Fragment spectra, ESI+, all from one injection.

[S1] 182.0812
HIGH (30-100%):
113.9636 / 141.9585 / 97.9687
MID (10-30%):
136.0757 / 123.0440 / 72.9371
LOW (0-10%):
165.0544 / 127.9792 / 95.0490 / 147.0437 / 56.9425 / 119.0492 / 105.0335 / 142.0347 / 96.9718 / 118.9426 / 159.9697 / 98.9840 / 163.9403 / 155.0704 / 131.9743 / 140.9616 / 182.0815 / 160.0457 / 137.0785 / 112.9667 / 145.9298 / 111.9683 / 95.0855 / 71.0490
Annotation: Composition C9H12NO3+; not identified further. Some main peaks are unassigned, so the spectrum may be mixed. Eluted at 102 s.

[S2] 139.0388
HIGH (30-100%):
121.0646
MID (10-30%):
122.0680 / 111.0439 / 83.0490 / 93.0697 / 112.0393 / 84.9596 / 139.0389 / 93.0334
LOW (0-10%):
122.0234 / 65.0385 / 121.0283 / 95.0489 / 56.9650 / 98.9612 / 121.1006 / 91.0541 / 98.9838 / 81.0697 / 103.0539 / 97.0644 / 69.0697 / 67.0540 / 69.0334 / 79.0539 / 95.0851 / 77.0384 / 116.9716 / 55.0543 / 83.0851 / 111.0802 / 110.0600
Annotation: Composition C7H7O3+; not identified further. This scan alone may not settle the call. Some main peaks are unassigned, so the spectrum may be mixed. Eluted at 100 s.

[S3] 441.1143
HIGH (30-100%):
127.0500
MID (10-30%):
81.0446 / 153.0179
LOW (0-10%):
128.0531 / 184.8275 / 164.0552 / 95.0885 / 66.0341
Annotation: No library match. Candidate ion formulas, none certain: C19H25N2O6S2+ (91% of fragment height); C18H21N2O11+ (85% of fragment height); C19H17N6O7+ (85% of fragment height). The first would be C19H24N2O6S2 as [M+H]+. If C19H25N2O6S2+: assigned ions: 153.0179 C7H5O4+, 127.0500 C5H7N2O2+, 81.0446 C4H5N2+. Eluted at 103 s.

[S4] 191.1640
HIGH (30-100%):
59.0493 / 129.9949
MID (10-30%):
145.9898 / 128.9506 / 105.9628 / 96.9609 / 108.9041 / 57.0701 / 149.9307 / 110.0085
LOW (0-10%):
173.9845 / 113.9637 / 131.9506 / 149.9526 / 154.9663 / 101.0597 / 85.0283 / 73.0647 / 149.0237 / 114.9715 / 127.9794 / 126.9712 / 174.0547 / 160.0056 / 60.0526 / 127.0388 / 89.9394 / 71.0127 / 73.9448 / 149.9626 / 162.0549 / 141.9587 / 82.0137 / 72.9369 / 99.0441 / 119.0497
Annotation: Composition C10H23O3+; not identified further. This scan alone may not settle the call. Some main peaks are unassigned, so the spectrum may be mixed. Eluted at 102 s.

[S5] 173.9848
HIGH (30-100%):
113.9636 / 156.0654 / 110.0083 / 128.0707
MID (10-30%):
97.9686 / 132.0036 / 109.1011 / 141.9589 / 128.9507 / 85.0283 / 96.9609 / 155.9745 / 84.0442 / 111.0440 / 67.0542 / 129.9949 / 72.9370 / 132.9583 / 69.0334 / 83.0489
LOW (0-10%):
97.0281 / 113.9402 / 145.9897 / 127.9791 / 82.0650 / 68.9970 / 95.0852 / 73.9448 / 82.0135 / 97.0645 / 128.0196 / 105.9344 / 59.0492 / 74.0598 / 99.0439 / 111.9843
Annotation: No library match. No formula scored well. Losses from the precursor: H2O to 155.9745, CH4O to 141.9589, CO2 to 129.9949, C2H4O2 to 113.9636. Eluted at 102 s.

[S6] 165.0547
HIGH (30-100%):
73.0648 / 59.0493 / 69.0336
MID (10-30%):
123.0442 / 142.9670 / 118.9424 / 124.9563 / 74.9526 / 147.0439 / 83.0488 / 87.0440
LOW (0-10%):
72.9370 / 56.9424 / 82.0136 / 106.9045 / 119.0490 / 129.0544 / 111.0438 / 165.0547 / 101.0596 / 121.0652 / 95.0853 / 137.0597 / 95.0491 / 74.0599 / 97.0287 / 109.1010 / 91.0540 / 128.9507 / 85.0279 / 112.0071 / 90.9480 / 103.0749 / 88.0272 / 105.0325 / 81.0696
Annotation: Composition C9H9O3+; not identified further. Eluted at 102 s.

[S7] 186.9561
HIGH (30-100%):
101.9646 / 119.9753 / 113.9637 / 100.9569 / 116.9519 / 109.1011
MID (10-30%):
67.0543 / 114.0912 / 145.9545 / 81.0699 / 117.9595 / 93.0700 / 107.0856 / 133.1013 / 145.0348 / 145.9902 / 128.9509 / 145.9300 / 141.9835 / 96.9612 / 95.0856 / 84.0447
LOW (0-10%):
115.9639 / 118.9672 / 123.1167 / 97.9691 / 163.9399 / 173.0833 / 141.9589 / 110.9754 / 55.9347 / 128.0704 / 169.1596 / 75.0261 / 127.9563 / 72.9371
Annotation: Reads as inorganic or metal-containing ion. Eluted at 101 s.

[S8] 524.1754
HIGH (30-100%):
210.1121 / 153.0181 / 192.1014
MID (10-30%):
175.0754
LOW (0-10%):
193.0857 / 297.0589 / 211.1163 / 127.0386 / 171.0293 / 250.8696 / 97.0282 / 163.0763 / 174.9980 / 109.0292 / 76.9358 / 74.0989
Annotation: Ion formula probably C24H30NO12+. Eluted at 103 s.
Peaks:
m/z 153.0181 C7H5O4+
m/z 175.0754 C11H11O2+
m/z 192.1014 C11H14NO2+
m/z 210.1121 C11H16NO3+

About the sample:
Listed for the study as a whole: Aspergillaceae sp., Meruliaceae sp.
Acquired on: Q Exactive Plus
Material: unwetted wood shavings
Extract: 50/50 methanol/water
Study: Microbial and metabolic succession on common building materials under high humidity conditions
Tags: metabolomics, built environment, wood
